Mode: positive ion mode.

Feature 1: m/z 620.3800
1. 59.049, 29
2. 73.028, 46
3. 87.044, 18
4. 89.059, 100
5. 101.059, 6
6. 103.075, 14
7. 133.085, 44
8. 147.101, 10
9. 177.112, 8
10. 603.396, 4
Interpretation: Fragments with one fitting formula: 147.101 C7H15O3+, 103.075 C5H11O2+, 101.059 C5H9O2+, 89.059 C4H9O2+, 87.044 C4H7O2+, 73.028 C3H5O2+, 59.049 C3H7O+. Often a marker: 89.059 (polyethylene glycol unit); isomers are possible. Eluted at 4.5 min.

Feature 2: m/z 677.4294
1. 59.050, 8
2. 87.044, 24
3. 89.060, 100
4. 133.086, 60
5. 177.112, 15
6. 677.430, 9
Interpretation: Best ion formula, uncertain: C31H65O15+. Eluted at 4.5 min.
Peak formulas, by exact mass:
  59.050 C3H7O+
  87.044 C4H7O2+
  89.060 C4H9O2+
  677.430 C31H65O15+ precursor

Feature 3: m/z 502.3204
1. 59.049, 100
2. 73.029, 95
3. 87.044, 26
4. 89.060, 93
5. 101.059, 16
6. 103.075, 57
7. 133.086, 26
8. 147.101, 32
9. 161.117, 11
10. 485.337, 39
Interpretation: Best ion formula, uncertain: C22H48NO11+. The call may need more than this one scan. Eluted at 4.5 min.
Candidates, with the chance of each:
  0.06 COCCOCCOCCOCCOCCOCCOCCOCCOCCOCC1CO1 as [M+NH4]+
  0.03 COCCOCCOCCOCCOCCOCCOCCOCCOCCOCCOCN as [M+H]+
  0.03 COCCOCCOCCOCCOCCOCCOCCOCCOCCOCCC=O as [M+NH4]+
  0.88 other
Peak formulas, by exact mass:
  59.049 C3H7O+
  73.029 C3H5O2+
  87.044 C4H7O2+
  89.060 C4H9O2+
  101.059 C5H9O2+
  103.075 C5H11O2+
  147.101 C7H15O3+
  161.117 C8H17O3+

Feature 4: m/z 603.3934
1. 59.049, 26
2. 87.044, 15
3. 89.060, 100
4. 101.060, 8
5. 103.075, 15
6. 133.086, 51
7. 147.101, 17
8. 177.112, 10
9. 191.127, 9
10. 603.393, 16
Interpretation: Tentatively OCCOCCOCCOCCOCCOCCCCOCCCCOCCOCCOCCOCCOCCO or a related isomer (C28H58O13, [M+H]+). Likely class: Organooxygen compounds. Eluted at 4.6 min.
Peak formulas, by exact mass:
  59.049 C3H7O+
  87.044 C4H7O2+
  89.060 C4H9O2+
  101.060 C5H9O2+
  103.075 C5H11O2+
  147.101 C7H15O3+
  191.127 C9H19O4+
  603.393 C28H59O13+ precursor

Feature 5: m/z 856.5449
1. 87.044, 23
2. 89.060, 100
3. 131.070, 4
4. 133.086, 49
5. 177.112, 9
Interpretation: Best ion formula, uncertain: C38H82NO19+. Likely class: Organooxygen compounds. Eluted at 4.6 min.
Candidates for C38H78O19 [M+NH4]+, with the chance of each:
  0.08 CCC(CO)(COCCOCCOCCOCCOCCOCCOCCOCCO)COCCOCCOCCOCCOCCOCCOCCOCCO (in silico)
  0.04 OCCOCCOCCOCCOCCOCCOCCOCCOCCCCOCCOCCOCCOCCOCCOCCOCCOCCOCCO
  0.88 other
Peak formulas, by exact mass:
  87.044 C4H7O2+
  89.060 C4H9O2+
  131.070 C6H11O3+

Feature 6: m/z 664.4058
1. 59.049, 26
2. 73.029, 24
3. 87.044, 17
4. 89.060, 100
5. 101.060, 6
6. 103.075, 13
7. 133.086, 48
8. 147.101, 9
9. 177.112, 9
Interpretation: Fragments with one fitting formula: 147.101 C7H15O3+, 103.075 C5H11O2+, 101.060 C5H9O2+, 89.060 C4H9O2+, 87.044 C4H7O2+, 73.029 C3H5O2+, 59.049 C3H7O+. Often a marker: 89.060 (polyethylene glycol unit); isomers are possible. Candidate ion formulas, none certain: C36H58NO10+ (97% of fragment height). Eluted at 4.6 min.

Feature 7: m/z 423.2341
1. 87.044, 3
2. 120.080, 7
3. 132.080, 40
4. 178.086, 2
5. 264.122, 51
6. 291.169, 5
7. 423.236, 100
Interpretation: Fragments with one fitting formula: 132.080 C9H10N+, 120.080 C8H10N+, 87.044 C4H7O2+. Eluted at 4.6 min.

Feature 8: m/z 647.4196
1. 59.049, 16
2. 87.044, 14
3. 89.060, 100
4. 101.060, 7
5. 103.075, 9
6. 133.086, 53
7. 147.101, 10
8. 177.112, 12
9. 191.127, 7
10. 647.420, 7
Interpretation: Best ion formula, uncertain: C30H63O14+. Likely class: Organooxygen compounds. Eluted at 4.7 min.
Peak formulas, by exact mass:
  59.049 C3H7O+
  87.044 C4H7O2+
  89.060 C4H9O2+
  101.060 C5H9O2+
  103.075 C5H11O2+
  147.101 C7H15O3+
  191.127 C9H19O4+
  647.420 C30H63O14+ precursor

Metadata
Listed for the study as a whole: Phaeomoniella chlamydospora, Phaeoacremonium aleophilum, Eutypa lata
Instrument: Q Exactive
Run details: material: fungal culture extract
Study: Fungal Siderophores
Keywords: Wine, Fungus, Siderophore
Repository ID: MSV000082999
